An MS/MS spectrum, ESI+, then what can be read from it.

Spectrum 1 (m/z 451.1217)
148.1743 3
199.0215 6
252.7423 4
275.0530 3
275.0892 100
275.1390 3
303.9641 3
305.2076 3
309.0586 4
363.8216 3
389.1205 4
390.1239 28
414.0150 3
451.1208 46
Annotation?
Ion C19H24NaO11+, likely [M+Na]+ of C19H24O11; structure open. A better scan would help confirm this. Estimated probability 0.78. Energy setting: 20.
Peak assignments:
- m/z 199.0215 C6H8NaO6+
- m/z 275.0892 C13H16NaO5+
- m/z 451.1208 C19H24NaO11+ precursor

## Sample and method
Source given for the study: Homo sapiens
Data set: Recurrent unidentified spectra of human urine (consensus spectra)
